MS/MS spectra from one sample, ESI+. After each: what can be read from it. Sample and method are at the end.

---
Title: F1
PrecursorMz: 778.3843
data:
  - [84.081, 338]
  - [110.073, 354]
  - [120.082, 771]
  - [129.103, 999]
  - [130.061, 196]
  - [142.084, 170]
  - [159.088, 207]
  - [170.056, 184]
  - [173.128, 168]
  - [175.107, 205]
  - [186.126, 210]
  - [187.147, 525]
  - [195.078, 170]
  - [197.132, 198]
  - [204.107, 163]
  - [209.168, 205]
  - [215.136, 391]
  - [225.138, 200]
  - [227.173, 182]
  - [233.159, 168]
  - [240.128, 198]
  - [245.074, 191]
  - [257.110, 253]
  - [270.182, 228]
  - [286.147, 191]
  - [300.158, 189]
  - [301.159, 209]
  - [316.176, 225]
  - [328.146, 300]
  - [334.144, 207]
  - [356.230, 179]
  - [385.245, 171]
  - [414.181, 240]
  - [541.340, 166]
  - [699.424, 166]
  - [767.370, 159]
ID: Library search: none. Formula: undetermined. Fragments with one fitting formula: 120.082 C8H10N+, 84.081 C5H10N+. Commonly read as 120.082 (phenylalanine immonium), 84.081 (lysine or pipecolate immonium), though other structures fit. tR 278 s.

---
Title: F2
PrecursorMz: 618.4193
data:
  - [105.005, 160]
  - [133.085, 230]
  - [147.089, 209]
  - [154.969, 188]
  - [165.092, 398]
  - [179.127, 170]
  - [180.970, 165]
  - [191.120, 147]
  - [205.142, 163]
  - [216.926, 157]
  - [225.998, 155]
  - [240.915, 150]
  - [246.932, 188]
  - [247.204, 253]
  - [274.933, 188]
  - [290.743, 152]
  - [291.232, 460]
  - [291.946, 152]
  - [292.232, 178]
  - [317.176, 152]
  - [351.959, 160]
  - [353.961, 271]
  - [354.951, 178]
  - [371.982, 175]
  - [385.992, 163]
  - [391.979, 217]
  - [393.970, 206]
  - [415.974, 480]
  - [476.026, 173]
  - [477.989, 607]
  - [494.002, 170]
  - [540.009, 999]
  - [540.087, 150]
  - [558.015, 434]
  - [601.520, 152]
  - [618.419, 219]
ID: Tentative composition C32H60NO10+. The call may need more than this one scan. Some main peaks are unassigned, so the spectrum may be mixed. tR 456 s.

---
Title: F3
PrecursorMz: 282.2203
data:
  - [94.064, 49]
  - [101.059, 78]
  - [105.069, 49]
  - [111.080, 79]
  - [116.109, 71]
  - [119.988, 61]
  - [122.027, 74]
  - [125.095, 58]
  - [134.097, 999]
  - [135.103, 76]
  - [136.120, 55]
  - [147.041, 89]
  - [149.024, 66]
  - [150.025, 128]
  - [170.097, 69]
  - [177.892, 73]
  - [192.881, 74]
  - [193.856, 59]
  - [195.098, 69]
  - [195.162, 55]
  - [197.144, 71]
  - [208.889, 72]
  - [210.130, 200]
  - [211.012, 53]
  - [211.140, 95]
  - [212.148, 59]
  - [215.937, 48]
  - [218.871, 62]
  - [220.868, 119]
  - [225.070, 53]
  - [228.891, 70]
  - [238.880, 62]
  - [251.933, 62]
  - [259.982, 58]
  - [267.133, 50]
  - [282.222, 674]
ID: [M+H]+ of C20H27N; a weak lead is DBDPA, CC(C)(C)c1ccc(Nc2ccc(C(C)(C)C)cc2)cc1 or something close to it. This scan alone may not settle the call. tR 498 s.
Candidates for C20H27N [M+H]+, with the chance of each: DBDPA, CC(C)(C)c1ccc(Nc2ccc(C(C)(C)C)cc2)cc1, p=0.31 | N-phenyl-4-(2,4,4-trimethylpentan-2-yl)aniline, CC(C)(C)CC(C)(C)c1ccc(Nc2ccccc2)cc1, p=0.13 | something else, p=0.56

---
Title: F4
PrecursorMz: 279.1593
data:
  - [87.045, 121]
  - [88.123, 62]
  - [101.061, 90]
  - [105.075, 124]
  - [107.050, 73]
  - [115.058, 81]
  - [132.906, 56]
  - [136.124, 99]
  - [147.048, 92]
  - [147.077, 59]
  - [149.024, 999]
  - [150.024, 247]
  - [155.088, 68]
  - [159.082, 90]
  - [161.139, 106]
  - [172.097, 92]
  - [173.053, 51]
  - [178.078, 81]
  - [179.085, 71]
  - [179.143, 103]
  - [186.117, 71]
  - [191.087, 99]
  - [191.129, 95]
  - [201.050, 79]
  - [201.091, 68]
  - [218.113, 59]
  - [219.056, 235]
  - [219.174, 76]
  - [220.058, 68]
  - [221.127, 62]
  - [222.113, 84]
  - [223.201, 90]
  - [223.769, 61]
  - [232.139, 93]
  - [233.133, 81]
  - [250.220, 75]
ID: Main product ions: 191.087 C15H11+, 179.143 C12H19O+, 149.024 C8H5O3+, 87.045 C4H7O2+. Ion C16H23O4+, likely [M+H]+ of C16H22O4; structure open. Class: Benzene and substituted derivatives. tR 593 s.

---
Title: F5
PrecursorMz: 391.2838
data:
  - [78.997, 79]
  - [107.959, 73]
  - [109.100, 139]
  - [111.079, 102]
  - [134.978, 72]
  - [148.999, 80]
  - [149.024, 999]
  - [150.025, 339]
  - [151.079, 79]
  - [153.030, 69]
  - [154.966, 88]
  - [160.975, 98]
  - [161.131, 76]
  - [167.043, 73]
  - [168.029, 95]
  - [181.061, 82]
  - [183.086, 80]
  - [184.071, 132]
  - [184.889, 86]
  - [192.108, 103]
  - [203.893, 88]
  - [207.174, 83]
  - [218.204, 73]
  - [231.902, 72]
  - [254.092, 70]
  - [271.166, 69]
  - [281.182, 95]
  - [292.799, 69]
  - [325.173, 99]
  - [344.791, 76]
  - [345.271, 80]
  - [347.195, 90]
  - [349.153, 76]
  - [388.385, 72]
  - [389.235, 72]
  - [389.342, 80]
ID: Assigned ions: 207.174 C14H23O+, 149.024 C8H5O3+, 111.079 C7H11O+, 109.100 C8H13+. Tentative composition C24H39O4+. Class: Benzene and substituted derivatives. tR 553 s.

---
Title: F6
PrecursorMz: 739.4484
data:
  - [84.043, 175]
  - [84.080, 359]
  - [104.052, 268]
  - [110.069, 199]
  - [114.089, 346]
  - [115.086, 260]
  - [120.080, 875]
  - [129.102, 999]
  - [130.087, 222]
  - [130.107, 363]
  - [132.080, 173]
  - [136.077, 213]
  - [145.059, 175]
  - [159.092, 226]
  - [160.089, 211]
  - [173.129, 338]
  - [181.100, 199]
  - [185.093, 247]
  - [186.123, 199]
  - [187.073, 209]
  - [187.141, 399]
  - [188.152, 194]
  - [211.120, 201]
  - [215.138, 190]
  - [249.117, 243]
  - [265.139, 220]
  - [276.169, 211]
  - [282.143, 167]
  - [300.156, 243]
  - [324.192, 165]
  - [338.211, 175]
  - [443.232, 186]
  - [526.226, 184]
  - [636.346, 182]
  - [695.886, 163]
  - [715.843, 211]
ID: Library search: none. Candidate ion formulas, none certain: C33H59N10O9+ (91% of fragment height). Fragments with one fitting formula: 115.086 C5H11N2O+, 84.080 C5H10N+. Commonly read as 84.080 (lysine or pipecolate immonium), though other structures fit. tR 277 s.

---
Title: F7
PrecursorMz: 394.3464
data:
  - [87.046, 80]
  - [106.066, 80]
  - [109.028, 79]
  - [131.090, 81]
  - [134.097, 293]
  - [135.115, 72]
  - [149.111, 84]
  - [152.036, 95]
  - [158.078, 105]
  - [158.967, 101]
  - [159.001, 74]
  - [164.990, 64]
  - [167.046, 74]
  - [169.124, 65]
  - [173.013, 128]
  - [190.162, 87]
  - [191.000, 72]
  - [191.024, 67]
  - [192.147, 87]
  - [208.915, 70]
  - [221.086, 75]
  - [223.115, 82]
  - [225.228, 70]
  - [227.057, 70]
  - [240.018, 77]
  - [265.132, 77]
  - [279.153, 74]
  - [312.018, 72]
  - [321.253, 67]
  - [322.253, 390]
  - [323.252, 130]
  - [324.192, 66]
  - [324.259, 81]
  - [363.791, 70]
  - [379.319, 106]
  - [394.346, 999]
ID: Composition C28H44N+; not identified further. This scan alone may not settle the call. tR 591 s.

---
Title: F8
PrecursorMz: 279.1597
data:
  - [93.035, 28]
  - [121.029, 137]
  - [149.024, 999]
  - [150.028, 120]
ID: Peaks explained: 149.024 C8H5O3+, 121.029 C7H5O2+. [M+H]+ of C16H22O4; a weak lead is Dibutyl phthalate, CCCCOC(=O)c1ccccc1C(=O)OCCCC or something close to it. Class: Benzene and substituted derivatives. tR 420 s.
Candidates for C16H22O4 [M+H]+, with the chance of each: Dibutyl phthalate, CCCCOC(=O)c1ccccc1C(=O)OCCCC, p=0.51 | Diisobutyl phthalate, CC(C)COC(=O)c1ccccc1C(=O)OCC(C)C, p=0.15 | MEHP, CCCCC(CC)COC(=O)c1ccccc1C(=O)O, p=0.03 | something else, p=0.31

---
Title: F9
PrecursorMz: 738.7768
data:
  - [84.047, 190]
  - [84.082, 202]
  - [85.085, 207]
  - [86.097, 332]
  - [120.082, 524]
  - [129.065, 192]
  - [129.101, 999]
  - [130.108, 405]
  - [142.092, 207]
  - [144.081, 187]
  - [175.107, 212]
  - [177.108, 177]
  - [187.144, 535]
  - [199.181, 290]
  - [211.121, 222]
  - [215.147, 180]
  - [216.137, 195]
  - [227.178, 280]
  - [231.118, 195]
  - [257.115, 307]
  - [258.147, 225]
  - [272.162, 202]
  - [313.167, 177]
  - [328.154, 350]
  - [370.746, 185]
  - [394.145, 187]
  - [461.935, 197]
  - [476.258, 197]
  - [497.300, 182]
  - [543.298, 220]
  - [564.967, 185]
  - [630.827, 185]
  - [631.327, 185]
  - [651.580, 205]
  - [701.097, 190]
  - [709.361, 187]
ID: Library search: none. Formula: undetermined. Fragments with one fitting formula: 120.082 C8H10N+, 86.097 C5H12N+, 84.082 C5H10N+. Commonly read as 120.082 (phenylalanine immonium), 86.097 (leucine or isoleucine immonium), 84.082 (lysine or pipecolate immonium), though other structures fit. tR 277 s.

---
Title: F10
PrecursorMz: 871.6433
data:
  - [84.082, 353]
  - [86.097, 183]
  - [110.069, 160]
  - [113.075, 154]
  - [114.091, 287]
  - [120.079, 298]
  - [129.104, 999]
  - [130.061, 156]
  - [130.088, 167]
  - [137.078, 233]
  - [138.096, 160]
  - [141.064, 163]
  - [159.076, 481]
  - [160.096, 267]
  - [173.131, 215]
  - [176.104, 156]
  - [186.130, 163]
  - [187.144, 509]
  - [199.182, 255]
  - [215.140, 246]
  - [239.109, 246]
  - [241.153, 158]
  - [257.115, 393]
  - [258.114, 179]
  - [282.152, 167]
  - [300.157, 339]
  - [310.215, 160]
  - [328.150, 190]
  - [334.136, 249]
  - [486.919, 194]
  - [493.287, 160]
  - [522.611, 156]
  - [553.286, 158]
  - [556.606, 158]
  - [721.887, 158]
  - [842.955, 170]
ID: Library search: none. Formula: undetermined. Fragments with one fitting formula: 129.104 C6H13N2O+, 86.097 C5H12N+, 84.082 C5H10N+. Commonly read as 86.097 (leucine or isoleucine immonium), 84.082 (lysine or pipecolate immonium), though other structures fit. tR 283 s.

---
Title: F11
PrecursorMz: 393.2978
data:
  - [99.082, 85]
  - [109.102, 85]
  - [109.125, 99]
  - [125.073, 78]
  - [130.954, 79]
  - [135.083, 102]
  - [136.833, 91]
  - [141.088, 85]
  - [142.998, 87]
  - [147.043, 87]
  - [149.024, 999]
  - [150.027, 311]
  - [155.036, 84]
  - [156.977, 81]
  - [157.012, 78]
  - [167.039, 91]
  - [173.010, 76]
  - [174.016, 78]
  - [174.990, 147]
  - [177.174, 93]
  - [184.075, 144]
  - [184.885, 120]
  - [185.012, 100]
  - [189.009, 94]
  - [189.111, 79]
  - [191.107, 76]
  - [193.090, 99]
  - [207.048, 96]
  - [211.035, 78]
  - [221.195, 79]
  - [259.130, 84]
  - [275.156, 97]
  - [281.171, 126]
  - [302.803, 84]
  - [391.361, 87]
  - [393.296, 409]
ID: Tentative composition C22H42NaO4+. The call may need more than this one scan. tR 550 s.

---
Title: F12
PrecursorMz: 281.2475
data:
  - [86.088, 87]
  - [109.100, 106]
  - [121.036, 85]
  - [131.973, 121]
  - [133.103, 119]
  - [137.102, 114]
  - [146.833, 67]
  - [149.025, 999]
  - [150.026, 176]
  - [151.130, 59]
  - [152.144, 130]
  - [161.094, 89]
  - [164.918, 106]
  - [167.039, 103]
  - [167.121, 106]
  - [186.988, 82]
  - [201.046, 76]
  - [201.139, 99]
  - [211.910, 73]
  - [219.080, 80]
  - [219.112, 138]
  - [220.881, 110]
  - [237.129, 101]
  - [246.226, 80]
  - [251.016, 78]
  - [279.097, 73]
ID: Composition C18H33O2+; not identified further. This scan alone may not settle the call. Some main peaks are unassigned, so the spectrum may be mixed. tR 448 s.

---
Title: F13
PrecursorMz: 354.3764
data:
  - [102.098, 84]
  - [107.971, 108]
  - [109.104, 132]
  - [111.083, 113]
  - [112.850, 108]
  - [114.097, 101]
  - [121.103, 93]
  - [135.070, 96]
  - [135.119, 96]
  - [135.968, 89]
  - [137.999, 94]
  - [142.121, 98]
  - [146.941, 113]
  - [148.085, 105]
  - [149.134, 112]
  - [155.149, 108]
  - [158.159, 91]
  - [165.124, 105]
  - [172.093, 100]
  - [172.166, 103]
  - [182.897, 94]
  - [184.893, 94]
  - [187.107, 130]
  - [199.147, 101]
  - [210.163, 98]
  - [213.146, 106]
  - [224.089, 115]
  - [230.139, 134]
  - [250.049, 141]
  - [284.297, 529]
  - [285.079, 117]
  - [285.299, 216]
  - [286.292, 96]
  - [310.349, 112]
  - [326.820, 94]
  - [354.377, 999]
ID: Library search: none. Formula: undetermined. Fragments with one fitting formula: 149.134 C11H17+, 135.119 C10H15+. tR 572 s.

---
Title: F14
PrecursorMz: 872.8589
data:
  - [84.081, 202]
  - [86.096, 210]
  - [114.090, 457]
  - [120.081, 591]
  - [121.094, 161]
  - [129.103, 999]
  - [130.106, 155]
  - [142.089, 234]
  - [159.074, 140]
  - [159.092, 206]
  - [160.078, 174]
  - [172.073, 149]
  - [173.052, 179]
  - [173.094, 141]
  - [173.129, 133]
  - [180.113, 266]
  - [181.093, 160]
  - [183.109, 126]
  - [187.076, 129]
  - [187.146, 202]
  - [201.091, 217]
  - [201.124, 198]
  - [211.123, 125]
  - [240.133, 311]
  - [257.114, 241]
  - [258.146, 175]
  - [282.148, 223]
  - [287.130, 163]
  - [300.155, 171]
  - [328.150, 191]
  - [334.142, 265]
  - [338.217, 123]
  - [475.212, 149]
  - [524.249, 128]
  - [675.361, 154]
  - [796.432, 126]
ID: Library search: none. Formula: undetermined. Fragments with one fitting formula: 86.096 C5H12N+, 84.081 C5H10N+. Commonly read as 86.096 (leucine or isoleucine immonium), 84.081 (lysine or pipecolate immonium), though other structures fit. tR 279 s.

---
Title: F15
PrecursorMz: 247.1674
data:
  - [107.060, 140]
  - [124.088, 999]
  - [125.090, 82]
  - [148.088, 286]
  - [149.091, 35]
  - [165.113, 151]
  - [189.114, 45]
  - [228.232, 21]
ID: Fragment formulas: 148.088 C8H10N3+, 124.088 C6H10N3+. Tentative composition C12H19N6+. tR 31 s.

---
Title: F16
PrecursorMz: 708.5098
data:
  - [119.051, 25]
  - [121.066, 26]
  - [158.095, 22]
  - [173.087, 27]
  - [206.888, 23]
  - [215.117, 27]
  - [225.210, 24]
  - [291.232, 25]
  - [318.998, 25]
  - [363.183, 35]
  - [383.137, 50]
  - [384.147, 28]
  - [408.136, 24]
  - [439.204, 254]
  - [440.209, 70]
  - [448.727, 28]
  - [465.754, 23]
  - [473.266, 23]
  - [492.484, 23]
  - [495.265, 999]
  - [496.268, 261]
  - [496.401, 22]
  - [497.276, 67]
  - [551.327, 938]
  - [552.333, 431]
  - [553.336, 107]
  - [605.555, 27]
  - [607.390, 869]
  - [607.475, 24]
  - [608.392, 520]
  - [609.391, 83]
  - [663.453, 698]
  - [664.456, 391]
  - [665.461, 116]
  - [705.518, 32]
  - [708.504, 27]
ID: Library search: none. Candidate ion formulas, none certain: C40H70NO9+ (89% of fragment height). Neutral losses: C2H7N to 663.453. tR 657 s.

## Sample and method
Instrument: maXis
Study design: Untargeted LC-MS metabolomics of human breast milk samples to detect maternal drugs and dietary compounds in milk. The runs are milk samples from mothers plus blanks; there is no experimental group design.
Sample: method: RPLC positive mode, maXis impact HD; run type: blank
Data set: human breast milk metabolomics (positive mode)
